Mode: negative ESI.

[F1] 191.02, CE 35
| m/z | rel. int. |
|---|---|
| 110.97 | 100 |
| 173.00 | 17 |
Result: Best ion formula, uncertain: C6H7O7-. This scan alone may not settle the call. Eluted at 587 s.

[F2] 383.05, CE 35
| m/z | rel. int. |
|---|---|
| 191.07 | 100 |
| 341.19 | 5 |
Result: [2M-H]- of C6H8O7; a weak lead is Citric acid, O=C(O)CC(O)(CC(=O)O)C(=O)O or something close to it. Another ion of the same compound would help confirm this. Eluted at 588 s.

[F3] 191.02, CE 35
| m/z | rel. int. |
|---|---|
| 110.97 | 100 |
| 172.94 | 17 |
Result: Best ion formula, uncertain: C6H7O7-. This scan alone may not settle the call. Eluted at 594 s.

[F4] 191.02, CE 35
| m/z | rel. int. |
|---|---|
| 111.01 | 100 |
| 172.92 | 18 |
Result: [M-H]- of C6H8O7; a weak lead is Citric acid, O=C(O)CC(O)(CC(=O)O)C(=O)O or something close to it. Eluted at 591 s.
Possible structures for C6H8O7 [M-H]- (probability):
- Citric acid, O=C(O)CC(O)(CC(=O)O)C(=O)O, p=0.32
- Glucaro-1,4-lactone, O=C1OC(C(O)C(=O)O)C(O)C1O, p=0.05
- something else, p=0.63

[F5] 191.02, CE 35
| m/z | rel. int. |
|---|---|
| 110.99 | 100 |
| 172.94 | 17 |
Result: [M-H]- of C6H8O7; best candidate, uncertain: Citric acid, O=C(O)CC(O)(CC(=O)O)C(=O)O. This scan alone may not settle the call. Eluted at 598 s.
Possible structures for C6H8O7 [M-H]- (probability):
- Citric acid, O=C(O)CC(O)(CC(=O)O)C(=O)O, p=0.52
- something else, p=0.48

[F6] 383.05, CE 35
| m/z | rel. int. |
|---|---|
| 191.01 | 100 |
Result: Best ion formula, uncertain: C12H15O14-. Another ion of the same compound would help confirm this. Eluted at 586 s.

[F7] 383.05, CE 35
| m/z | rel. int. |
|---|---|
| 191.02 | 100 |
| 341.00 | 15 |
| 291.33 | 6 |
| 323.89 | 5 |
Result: Best ion formula, uncertain: C12H15O14-. Another ion of the same compound would help confirm this. Eluted at 590 s.

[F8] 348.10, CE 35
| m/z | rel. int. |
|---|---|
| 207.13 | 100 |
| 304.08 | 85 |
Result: Best ion formula, uncertain: C16H18N3O4S-. This scan alone may not settle the call. Eluted at 597 s.

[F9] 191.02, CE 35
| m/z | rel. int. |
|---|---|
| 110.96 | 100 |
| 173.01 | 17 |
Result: Likely inorganic or metal-containing ion. This scan alone may not settle the call. Eluted at 589 s.

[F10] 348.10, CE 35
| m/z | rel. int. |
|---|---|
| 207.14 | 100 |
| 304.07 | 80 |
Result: Best ion formula, uncertain: C16H18N3O4S-. This scan alone may not settle the call. Eluted at 595 s.

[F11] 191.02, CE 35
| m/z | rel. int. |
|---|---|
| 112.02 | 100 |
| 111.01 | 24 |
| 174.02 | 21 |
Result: [M-H]- of C6H8O7; a weak lead is Citric acid, O=C(O)CC(O)(CC(=O)O)C(=O)O or something close to it. This scan alone may not settle the call. Eluted at 587 s.
Possible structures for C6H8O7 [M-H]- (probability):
- Citric acid, O=C(O)CC(O)(CC(=O)O)C(=O)O, p=0.26
- Glucaro-1,4-lactone, O=C1OC(C(O)C(=O)O)C(O)C1O, p=0.04
- something else, p=0.70

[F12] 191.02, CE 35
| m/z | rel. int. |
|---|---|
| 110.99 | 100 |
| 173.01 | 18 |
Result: Likely formula C6H8O7 ([M-H]-, ion C6H7O7-). This scan alone may not settle the call. Eluted at 596 s.
Possible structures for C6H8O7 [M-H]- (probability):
- Citric acid, O=C(O)CC(O)(CC(=O)O)C(=O)O, p=0.26
- something else, p=0.74

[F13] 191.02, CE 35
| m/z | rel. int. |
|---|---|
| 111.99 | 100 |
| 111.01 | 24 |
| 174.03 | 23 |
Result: Best ion formula, uncertain: C6H7O7-. This scan alone may not settle the call. Eluted at 588 s.

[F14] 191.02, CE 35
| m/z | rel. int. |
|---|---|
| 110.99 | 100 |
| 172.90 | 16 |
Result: Best ion formula, uncertain: C6H7O7-. This scan alone may not settle the call. Eluted at 593 s.

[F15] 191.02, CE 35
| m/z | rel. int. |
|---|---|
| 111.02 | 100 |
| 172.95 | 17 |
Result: Likely inorganic or metal-containing ion. This scan alone may not settle the call. Eluted at 599 s.

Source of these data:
Listed for the study as a whole: Jatropha curcas, blank sample
Acquired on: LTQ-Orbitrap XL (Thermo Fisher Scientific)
This injection: dev stage: stage 4; isolate: KDRI2022_SE15_JC0004; tissue: fruit; organism: Jatropha curcas
Data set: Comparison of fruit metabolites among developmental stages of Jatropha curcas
